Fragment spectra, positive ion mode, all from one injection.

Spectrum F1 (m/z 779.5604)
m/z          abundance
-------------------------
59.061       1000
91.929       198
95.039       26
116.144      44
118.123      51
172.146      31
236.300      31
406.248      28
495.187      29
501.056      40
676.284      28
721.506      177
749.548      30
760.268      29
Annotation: By mass alone: 118.123 C6H16NO+, 59.061 C2H7N2+. Formula: undetermined. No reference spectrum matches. RT = 499 s

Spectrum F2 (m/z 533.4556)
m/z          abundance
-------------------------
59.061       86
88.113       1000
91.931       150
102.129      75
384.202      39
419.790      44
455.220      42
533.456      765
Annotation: Ion formula C32H62NaO4+; adduct and structure open. Another ion of the same compound would help confirm this. Some main peaks are unassigned, so the spectrum may be mixed. RT = 477 s

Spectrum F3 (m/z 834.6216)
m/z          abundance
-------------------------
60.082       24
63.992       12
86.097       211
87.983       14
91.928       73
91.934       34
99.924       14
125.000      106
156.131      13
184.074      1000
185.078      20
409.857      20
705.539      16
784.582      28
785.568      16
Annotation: Tentatively the lipid PC 37:1;O2 (C45H88NO10P, [M+H]+). RT = 497 s

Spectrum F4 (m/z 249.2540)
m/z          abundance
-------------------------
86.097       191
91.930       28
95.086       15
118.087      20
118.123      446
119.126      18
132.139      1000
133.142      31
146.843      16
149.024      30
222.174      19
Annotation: By mass alone: 132.139 C7H18NO+, 118.123 C6H16NO+. Formula: undetermined. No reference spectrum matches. RT = 483 s

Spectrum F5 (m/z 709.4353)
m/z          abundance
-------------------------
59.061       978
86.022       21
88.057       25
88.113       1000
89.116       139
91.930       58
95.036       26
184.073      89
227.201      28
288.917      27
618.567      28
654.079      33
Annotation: By mass alone: 88.113 C5H14N+, 59.061 C2H7N2+. Formula: undetermined. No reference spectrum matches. RT = 482 s

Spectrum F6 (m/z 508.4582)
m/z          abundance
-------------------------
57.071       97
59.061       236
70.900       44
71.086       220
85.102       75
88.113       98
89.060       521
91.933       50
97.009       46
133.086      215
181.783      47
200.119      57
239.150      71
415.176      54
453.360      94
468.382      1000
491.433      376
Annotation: Precursor loses NH3 to 491.433. C28H62NO6+; most likely C28H58O6 as [M+NH4]+. No structure assigned. RT = 489 s.
Chance of each structure for C28H58O6 [M+NH4]+: 2-[2-[2-[2-(2-octadecoxyethoxy)ethoxy]ethoxy]ethoxy]ethanol, CCCCCCCCCCCCCCCCCCOCCOCCOCCOCCOCCO, p=0.49 | not listed, p=0.51

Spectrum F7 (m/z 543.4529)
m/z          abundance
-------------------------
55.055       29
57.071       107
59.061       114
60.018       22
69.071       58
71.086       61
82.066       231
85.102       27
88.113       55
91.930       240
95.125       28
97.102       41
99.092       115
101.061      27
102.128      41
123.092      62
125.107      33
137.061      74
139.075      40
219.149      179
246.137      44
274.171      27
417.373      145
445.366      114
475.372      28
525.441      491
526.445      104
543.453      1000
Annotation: By mass alone: 99.092 C5H11N2+, 82.066 C5H8N+, 71.086 C5H11+, 59.061 C2H7N2+, 57.071 C4H9+. Formula: undetermined. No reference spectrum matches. RT = 488 s

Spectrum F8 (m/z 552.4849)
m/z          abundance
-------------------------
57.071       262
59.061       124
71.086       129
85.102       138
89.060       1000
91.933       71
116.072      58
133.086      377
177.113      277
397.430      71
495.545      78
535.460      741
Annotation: Precursor loses NH3 to 535.460. Tentatively CCCCCCCCCCCCCCCCCCOCCOCCOCCOCCOCCOCCO or a related isomer (C30H62O7, [M+NH4]+). Likely class: Organooxygen compounds. RT = 475 s.
Chance of each structure for C30H62O7 [M+NH4]+: CCCCCCCCCCCCCCCCCCOCCOCCOCCOCCOCCOCCO, p=0.64 | not listed, p=0.36

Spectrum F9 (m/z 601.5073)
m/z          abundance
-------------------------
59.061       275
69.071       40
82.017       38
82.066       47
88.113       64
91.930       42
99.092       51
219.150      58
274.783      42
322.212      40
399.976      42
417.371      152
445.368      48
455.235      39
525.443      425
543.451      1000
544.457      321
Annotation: By mass alone: 99.092 C5H11N2+, 88.113 C5H14N+, 59.061 C2H7N2+. Formula: undetermined. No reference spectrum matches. RT = 481 s

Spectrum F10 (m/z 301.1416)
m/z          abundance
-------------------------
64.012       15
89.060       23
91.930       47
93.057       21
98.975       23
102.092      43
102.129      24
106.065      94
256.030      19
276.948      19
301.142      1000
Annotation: By mass alone: 102.129 C6H16N+, 89.060 C4H9O2+. Formula: undetermined. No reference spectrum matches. RT = 478 s

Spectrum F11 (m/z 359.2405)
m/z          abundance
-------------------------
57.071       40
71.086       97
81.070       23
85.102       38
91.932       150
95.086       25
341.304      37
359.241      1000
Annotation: C17H36NaO6+; most likely C17H36O6 as [M+Na]+. No structure assigned. Likely class: Organooxygen compounds. Another ion of the same compound would help confirm this. RT = 497 s

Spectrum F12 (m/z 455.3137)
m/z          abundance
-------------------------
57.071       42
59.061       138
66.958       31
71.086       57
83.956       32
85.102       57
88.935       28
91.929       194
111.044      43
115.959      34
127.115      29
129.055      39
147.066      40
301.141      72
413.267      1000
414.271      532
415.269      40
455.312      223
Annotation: Precursor loses C3H6 to 413.267. Tentative composition C27H44NaO4+. RT = 491 s.
Chance of each structure for C27H44O4 [M+Na]+: 1-O-hexadecyl 2-O-propan-2-yl benzene-1,2-dicarboxylate, CCCCCCCCCCCCCCCCOC(=O)c1ccccc1C(=O)OC(C)C, p=0.29 | not listed, p=0.71

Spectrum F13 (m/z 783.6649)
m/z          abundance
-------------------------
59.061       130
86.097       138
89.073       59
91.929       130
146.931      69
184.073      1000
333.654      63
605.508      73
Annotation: By mass alone: 89.073 C3H9N2O+, 86.097 C5H12N+, 59.061 C2H7N2+. Formula: undetermined. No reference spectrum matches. RT = 474 s

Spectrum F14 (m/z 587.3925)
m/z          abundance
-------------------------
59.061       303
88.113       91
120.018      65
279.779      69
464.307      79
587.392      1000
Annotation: Tentative composition C33H56NaO7+. Another ion of the same compound would help confirm this. RT = 492 s

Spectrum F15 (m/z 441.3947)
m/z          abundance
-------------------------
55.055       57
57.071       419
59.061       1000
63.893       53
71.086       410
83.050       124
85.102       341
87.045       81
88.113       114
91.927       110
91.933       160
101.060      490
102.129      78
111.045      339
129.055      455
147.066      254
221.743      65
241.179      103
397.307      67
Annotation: C27H53O4+; most likely C27H52O4 as [M+H]+. No structure assigned. Likely class: Fatty Acyls. RT = 475 s.
Chance of each structure for C27H52O4 [M+H]+: CCCCCCCCCCCCCOC(=O)CCCCC(=O)OCCCCCCCC (in silico), p=0.14 | not listed, p=0.86

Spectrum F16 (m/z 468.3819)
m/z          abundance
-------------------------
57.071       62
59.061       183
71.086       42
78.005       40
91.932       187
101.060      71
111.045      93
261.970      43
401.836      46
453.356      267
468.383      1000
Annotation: By mass alone: 71.086 C5H11+, 59.061 C2H7N2+, 57.071 C4H9+. Formula: undetermined. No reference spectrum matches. RT = 486 s

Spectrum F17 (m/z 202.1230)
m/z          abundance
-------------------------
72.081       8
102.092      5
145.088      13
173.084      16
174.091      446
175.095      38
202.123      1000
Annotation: Precursor loses C2H4 to 174.091. [M+H]+ of C13H15NO; best candidate, uncertain: 6-ethoxy-2,4-dimethylquinoline, CCOc1ccc2nc(C)cc(C)c2c1. Likely class: Quinolines and derivatives. RT = 470 s.
Chance of each structure for C13H15NO [M+H]+: 6-ethoxy-2,4-dimethylquinoline, CCOc1ccc2nc(C)cc(C)c2c1, p=0.67 | not listed, p=0.33

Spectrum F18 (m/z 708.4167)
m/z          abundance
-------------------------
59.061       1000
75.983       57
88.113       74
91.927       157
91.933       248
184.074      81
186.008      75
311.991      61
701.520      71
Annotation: By mass alone: 88.113 C5H14N+, 59.061 C2H7N2+. Formula: undetermined. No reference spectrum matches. RT = 474 s

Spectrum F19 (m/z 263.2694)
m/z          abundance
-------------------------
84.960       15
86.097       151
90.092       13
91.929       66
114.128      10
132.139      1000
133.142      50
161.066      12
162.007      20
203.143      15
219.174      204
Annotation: Tentative composition C14H35N2O2+. RT = 471 s

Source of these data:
Source: Homo sapiens
MS platform: Q-Exactive
Study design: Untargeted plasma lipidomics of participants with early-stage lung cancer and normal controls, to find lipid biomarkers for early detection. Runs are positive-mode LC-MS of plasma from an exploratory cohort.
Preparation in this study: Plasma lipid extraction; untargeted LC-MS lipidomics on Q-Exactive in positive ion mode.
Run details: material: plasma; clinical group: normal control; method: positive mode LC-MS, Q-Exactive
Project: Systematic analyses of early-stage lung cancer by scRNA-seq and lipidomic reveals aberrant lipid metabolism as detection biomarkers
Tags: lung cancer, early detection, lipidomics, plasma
